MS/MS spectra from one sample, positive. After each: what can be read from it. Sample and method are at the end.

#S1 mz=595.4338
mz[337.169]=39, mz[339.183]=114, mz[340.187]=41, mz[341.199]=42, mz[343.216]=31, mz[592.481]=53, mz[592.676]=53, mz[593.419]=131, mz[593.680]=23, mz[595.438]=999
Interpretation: No formula scored well. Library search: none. Elutes at 607 s.

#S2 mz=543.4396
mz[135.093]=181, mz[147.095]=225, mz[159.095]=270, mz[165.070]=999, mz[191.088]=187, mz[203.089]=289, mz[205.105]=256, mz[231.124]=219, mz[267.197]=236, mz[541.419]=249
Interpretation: Small ions: 165.070 C13H9+. No formula scored well. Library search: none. Elutes at 610 s.

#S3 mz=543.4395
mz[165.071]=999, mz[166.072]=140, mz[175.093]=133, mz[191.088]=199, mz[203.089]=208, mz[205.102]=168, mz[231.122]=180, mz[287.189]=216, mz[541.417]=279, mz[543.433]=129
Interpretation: No formula scored well. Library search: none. Elutes at 617 s.

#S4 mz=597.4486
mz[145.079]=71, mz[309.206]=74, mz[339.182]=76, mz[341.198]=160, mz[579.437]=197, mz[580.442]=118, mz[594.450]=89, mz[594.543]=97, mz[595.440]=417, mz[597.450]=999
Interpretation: Mass differences fit H2O to 579.437. No formula scored well. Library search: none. Elutes at 618 s.

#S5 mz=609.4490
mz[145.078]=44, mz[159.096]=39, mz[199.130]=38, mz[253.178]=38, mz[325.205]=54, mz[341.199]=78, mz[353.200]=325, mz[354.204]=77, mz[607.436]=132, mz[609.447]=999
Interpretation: No formula scored well. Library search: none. Elutes at 626 s.

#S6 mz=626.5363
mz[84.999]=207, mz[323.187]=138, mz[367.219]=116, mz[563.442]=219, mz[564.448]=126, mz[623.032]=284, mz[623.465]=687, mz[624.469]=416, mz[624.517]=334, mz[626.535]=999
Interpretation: No formula scored well. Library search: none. Elutes at 626 s.

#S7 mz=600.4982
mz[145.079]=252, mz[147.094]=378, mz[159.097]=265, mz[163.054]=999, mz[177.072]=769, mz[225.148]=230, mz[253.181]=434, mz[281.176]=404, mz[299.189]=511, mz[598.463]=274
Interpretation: No formula scored well. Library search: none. Elutes at 630 s.

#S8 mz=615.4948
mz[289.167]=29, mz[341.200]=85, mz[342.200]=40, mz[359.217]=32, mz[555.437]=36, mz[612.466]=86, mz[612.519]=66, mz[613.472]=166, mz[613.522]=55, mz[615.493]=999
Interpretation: No formula scored well. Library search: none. Elutes at 641 s.

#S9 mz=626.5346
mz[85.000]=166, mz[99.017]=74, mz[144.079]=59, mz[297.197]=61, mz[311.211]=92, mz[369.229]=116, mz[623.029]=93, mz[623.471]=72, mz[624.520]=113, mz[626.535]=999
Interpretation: No formula scored well. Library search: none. Elutes at 646 s.

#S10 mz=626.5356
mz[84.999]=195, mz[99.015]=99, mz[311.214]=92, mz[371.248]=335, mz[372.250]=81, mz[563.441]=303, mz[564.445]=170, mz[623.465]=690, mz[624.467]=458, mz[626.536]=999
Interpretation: No formula scored well. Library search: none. Elutes at 651 s.

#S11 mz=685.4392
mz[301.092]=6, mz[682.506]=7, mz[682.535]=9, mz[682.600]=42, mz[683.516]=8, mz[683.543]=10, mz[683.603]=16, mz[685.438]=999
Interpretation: Best ion formula, uncertain: C42H63NaO4P+. Another ion of the same compound would help confirm this. Elutes at 658 s.

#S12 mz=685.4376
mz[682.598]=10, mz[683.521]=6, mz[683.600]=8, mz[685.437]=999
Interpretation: Composition C42H63NaO4P+; not identified further. Another ion of the same compound would help confirm this. Elutes at 659 s.

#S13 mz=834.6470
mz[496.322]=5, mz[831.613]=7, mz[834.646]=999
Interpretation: Best ion formula, uncertain: C47H89NNaO9+. Another ion of the same compound would help confirm this. Elutes at 668 s.

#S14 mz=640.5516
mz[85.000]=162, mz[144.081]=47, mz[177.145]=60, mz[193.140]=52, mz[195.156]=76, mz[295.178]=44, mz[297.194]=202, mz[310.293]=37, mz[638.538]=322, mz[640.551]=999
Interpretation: Small ions: 144.081 C10H10N+. No formula scored well. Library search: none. Elutes at 673 s.

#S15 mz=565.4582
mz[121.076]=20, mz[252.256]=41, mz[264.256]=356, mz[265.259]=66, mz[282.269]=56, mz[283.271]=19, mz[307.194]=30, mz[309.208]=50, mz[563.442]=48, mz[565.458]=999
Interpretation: Tentative formulas, best first: C33H61N2O5+, score 0.25. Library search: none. Elutes at 678 s.

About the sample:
Species: Sarcophyton glaucum
Acquired on: maXis
Preparation in this study: Dried coral extracted with dichloromethane-methanol (1:1); reverse phase C18 LC, ESI positive, maXis QTOF; technical replicates and duplicate injections; internal standard added.
Run details: strain: S. glaucum clade D; method: C18 reverse phase, ESI positive, maXis; material: soft coral crude extract; extract: dichloromethane-methanol (1:1); latitude and longitude as deposited: 7.08 N, 134.26 E; setting: Turtle Cove
Dataset: Sarcophyton coral samples from Palau
MassIVE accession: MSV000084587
